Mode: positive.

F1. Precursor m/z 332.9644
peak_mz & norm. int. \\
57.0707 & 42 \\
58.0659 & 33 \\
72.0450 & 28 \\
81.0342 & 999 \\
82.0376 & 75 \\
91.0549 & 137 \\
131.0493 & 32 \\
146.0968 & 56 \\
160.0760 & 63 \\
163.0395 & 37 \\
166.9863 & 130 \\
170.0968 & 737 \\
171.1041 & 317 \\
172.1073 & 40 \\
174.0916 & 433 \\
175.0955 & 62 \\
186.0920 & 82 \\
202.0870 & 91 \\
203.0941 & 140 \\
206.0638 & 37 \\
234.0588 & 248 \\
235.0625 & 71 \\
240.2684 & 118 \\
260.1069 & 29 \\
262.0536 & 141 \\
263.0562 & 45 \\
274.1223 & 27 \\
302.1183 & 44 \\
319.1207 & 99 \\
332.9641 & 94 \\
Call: Fragments with one fitting formula: 91.0549 C7H7+, 81.0342 C5H5O+. No confident formula. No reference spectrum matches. Retention 26.2 min.

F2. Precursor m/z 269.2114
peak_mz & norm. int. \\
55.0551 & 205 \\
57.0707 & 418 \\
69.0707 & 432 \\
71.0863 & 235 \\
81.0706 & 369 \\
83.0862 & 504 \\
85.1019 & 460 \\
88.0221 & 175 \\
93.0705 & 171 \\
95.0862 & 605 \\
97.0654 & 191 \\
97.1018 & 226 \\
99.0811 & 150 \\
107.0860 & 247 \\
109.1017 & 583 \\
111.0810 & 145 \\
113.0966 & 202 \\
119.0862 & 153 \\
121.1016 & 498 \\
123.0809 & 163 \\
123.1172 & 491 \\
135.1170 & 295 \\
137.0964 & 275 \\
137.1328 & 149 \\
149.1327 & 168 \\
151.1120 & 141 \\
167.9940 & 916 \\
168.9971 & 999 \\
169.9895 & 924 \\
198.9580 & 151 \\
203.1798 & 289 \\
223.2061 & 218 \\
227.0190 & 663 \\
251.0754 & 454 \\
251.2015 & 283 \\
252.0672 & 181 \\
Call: Losses from the precursor: H2O to 251.2015, CH2O2 to 223.2061. Tentative composition C16H29O3+. Estimated probability 0.86. Retention 26.8 min.
Candidates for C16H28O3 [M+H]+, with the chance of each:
- 3-dodecyloxolane-2,5-dione, CCCCCCCCCCCCC1CC(=O)OC1=O (14%)
- other (86%)

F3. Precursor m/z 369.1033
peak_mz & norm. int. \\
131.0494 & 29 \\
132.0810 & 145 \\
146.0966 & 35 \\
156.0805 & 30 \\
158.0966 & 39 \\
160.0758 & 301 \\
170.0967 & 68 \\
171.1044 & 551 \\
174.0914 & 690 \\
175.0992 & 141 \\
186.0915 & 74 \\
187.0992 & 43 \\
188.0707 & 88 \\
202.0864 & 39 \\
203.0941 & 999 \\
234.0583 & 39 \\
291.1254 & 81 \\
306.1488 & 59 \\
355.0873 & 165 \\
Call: Fragments with one fitting formula: 132.0810 C9H10N+. No confident formula. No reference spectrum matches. Retention 26.2 min.

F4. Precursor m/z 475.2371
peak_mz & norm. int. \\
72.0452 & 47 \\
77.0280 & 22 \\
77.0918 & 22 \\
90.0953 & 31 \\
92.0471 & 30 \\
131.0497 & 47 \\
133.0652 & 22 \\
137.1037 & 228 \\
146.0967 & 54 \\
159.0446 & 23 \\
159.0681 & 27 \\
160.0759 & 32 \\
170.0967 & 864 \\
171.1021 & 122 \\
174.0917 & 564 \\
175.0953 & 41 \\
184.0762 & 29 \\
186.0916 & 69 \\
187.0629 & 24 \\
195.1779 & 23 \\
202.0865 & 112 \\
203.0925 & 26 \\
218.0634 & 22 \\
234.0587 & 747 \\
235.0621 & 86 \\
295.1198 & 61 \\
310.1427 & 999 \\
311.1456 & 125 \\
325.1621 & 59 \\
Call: Fragments with one fitting formula: 146.0967 C10H12N+. No confident formula. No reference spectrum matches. Retention 26.2 min.

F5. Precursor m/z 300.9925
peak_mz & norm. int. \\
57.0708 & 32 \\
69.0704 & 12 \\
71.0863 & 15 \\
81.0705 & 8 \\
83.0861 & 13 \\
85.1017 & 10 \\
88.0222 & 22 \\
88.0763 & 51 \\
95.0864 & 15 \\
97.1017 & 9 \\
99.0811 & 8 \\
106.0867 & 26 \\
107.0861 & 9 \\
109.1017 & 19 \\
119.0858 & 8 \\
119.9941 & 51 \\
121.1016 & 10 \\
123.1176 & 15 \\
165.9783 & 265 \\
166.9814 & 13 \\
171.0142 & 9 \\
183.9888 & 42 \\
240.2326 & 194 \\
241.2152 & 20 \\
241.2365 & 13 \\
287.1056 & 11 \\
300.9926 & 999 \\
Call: Tentative composition C14H9N2S3+. The call may need more than this one scan. Retention 26.2 min.

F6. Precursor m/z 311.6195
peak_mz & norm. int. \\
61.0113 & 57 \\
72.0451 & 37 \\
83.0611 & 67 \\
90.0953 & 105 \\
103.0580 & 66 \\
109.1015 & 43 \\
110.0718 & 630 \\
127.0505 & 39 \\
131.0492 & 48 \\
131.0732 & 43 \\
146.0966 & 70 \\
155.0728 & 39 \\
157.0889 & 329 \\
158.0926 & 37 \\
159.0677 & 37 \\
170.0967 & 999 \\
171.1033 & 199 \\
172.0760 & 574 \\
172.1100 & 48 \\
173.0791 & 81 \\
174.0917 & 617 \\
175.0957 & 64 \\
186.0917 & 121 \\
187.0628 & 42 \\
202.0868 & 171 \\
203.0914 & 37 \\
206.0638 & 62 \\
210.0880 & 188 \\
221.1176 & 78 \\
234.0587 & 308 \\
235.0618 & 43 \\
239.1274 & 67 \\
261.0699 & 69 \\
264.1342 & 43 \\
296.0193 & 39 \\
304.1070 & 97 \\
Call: Fragments with one fitting formula: 110.0718 C5H8N3+, 83.0611 C4H7N2+. No confident formula. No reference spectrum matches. Retention 26.1 min.

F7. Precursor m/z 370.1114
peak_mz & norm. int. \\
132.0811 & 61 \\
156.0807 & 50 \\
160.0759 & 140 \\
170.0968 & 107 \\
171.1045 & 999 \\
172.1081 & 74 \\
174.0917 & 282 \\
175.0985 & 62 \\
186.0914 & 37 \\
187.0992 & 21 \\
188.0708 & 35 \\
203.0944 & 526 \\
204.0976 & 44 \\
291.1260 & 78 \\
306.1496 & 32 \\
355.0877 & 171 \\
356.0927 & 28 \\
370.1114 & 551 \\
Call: [M+H]+ of C20H19NO4S; a weak lead is (4-acetylphenyl) 5-(dimethylamino)naphthalene-1-sulfonate, CC(=O)c1ccc(OS(=O)(=O)c2cccc3c(N(C)C)cccc23)cc1 or something close to it. Estimated probability 0.52. Retention 26.9 min.
Candidates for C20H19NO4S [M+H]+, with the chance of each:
- (4-acetylphenyl) 5-(dimethylamino)naphthalene-1-sulfonate, CC(=O)c1ccc(OS(=O)(=O)c2cccc3c(N(C)C)cccc23)cc1 (39%)
- CC(=O)c1cccc(OS(=O)(=O)c2cccc3c(N(C)C)cccc23)c1 (in silico) (3%)
- other (58%)

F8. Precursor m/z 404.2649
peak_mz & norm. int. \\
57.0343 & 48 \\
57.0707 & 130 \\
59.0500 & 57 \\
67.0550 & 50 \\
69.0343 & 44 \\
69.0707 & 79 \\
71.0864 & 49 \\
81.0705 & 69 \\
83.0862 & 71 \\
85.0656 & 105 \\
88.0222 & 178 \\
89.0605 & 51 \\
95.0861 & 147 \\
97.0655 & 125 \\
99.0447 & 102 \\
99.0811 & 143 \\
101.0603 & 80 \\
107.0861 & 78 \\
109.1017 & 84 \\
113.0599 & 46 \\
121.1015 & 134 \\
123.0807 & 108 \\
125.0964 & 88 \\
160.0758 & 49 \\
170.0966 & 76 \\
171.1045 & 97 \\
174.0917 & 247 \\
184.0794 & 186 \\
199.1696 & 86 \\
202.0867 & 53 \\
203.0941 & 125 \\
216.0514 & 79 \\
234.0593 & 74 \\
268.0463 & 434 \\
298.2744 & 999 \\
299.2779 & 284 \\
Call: Tentative composition C20H38NO7+. Estimated probability 0.57. Retention 26.8 min.

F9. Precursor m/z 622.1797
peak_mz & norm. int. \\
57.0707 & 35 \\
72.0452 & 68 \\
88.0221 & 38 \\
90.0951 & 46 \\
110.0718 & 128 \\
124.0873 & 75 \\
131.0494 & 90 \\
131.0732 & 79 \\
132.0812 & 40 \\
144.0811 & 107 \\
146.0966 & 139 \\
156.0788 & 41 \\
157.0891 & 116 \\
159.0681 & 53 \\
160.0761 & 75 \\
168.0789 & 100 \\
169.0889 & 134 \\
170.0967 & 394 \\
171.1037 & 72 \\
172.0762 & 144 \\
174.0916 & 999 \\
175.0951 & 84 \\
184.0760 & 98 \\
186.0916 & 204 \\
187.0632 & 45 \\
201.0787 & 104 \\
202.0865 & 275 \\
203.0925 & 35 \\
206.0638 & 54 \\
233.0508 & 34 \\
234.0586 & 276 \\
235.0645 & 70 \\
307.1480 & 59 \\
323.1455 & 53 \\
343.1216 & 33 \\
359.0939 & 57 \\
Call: [M+H]+ of C30H31N5O6S2; a weak lead is CN(C)c1cccc2c(S(=O)(=O)NC(Cc3cn(S(=O)(=O)c4cccc5c(N(C)C)cccc45)cn3)C(=O)O)cccc12 or something close to it. Estimated probability 0.51. Retention 26.8 min.
Candidates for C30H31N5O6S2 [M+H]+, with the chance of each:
- CN(C)c1cccc2c(S(=O)(=O)NC(Cc3cn(S(=O)(=O)c4cccc5c(N(C)C)cccc45)cn3)C(=O)O)cccc12 (35%)
- CN(C)c1cccc2c(S(=O)(=O)N(C(Cc3cnc[nH]3)C(=O)O)S(=O)(=O)c3cccc4c(N(C)C)cccc34)cccc12 (6%)
- other (59%)

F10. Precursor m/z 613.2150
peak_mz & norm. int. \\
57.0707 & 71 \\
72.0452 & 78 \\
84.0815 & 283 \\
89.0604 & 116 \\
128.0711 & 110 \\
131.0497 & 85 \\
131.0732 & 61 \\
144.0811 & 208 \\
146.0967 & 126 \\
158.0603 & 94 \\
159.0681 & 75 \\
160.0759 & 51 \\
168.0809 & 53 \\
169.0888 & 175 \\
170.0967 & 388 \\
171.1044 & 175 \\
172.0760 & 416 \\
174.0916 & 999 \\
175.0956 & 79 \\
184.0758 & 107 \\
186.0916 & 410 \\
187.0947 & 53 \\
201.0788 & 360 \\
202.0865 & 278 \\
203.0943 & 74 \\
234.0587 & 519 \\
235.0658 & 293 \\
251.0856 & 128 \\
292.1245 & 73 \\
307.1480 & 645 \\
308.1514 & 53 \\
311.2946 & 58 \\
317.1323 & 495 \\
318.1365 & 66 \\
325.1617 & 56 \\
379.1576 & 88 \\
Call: Tentatively CN(C)c1cccc2c(S(=O)(=O)NCCCCC(NS(=O)(=O)c3cccc4c(N(C)C)cccc34)C(=O)O)cccc12 (C30H36N4O6S2, [M+H]+). Estimated probability 0.54. Retention 26.2 min.
Candidates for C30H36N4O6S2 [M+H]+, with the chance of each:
- CN(C)c1cccc2c(S(=O)(=O)NCCCCC(NS(=O)(=O)c3cccc4c(N(C)C)cccc34)C(=O)O)cccc12 (54%)
- other (46%)

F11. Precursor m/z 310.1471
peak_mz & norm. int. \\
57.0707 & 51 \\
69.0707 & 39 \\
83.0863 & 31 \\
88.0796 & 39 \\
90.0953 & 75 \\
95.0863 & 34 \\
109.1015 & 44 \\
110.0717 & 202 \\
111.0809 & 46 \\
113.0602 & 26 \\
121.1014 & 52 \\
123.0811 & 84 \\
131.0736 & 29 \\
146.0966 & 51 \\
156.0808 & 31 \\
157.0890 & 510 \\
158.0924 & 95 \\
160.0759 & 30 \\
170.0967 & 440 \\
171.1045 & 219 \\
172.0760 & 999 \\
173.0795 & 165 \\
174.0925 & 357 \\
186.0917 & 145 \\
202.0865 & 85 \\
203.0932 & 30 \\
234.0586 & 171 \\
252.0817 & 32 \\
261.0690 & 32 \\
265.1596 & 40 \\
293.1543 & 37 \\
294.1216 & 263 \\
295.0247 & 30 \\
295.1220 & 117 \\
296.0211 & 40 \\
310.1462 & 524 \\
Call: Fragments with one fitting formula: 146.0966 C10H12N+, 123.0811 C8H11O+, 121.1014 C9H13+, 110.0717 C5H8N3+, 57.0707 C4H9+. Tentative formulas, best first: C16H24NO3S+, score 0.48. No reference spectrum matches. Retention 26.2 min.

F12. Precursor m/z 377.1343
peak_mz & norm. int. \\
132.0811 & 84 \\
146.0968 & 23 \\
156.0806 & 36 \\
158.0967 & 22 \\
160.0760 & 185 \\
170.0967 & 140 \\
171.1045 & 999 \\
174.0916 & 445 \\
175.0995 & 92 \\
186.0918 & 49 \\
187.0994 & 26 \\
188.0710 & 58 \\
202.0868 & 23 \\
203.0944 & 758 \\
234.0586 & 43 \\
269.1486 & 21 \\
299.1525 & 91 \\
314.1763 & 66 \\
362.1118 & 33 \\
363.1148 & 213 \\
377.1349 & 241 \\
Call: Fragments with one fitting formula: 132.0811 C9H10N+. Tentative formulas, best first: C18H21N2O7+, score 0.48. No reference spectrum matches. Retention 26.2 min.

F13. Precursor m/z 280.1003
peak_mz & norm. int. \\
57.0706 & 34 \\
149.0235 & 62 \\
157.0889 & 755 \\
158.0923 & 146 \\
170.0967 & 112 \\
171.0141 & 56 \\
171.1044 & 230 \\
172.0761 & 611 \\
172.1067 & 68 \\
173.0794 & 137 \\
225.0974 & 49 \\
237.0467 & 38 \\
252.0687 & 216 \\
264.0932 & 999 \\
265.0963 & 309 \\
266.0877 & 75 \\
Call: Losses from the precursor: C2H4 to 252.0687. The ion is C14H18NO3S+. A better scan would help confirm this. Retention 26.2 min.

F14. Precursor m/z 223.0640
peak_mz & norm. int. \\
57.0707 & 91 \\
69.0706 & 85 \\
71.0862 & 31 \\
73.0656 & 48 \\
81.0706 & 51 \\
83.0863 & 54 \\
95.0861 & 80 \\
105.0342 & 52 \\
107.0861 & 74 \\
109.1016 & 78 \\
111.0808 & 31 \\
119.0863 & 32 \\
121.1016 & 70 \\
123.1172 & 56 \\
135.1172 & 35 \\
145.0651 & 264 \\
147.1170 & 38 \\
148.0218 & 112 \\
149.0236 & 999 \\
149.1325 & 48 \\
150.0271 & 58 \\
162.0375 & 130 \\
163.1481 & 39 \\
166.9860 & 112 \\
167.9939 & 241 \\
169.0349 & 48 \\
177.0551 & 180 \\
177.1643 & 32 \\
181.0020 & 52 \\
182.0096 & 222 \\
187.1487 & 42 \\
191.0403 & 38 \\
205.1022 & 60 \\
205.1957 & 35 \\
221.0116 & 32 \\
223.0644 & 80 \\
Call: Fragments with one fitting formula: 107.0861 C8H11+, 95.0861 C7H11+, 83.0863 C6H11+, 81.0706 C6H9+, 69.0706 C5H9+, 57.0707 C4H9+. No confident formula. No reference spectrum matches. Retention 26.8 min.

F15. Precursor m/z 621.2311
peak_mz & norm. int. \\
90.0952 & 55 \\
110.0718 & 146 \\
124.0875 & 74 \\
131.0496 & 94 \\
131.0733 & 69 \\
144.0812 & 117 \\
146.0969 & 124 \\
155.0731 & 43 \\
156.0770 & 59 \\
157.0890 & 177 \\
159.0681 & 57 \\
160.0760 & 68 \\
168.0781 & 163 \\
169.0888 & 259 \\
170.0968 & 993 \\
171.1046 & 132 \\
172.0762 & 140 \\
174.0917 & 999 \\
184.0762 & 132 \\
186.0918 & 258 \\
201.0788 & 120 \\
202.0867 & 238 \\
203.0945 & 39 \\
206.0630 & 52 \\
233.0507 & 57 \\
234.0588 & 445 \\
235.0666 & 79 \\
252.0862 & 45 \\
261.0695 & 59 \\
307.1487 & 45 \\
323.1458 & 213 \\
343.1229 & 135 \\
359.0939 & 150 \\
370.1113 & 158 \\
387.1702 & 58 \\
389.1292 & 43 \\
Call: Fragments with one fitting formula: 156.0770 C6H10N3O2+, 146.0969 C10H12N+, 144.0812 C10H10N+, 124.0875 C6H10N3+, 110.0718 C5H8N3+. No confident formula. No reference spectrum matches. Retention 26.2 min.

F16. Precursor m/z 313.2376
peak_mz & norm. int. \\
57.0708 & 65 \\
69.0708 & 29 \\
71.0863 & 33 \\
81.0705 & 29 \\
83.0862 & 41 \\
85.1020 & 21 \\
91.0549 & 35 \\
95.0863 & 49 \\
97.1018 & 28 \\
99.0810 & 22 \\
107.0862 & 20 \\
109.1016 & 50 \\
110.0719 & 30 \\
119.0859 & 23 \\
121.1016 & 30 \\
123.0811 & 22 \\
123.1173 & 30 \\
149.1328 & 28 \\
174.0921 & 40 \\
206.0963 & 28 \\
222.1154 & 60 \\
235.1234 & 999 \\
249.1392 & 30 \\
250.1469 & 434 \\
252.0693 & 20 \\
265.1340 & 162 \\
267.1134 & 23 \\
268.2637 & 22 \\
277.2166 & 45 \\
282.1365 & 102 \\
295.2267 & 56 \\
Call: Fragments with one fitting formula: 109.1016 C8H13+, 57.0708 C4H9+. No confident formula. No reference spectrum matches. Retention 26.8 min.

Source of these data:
Source given for the study: environmental samples
Method: amino acid targeted analysis
Material: fracking fluid
Data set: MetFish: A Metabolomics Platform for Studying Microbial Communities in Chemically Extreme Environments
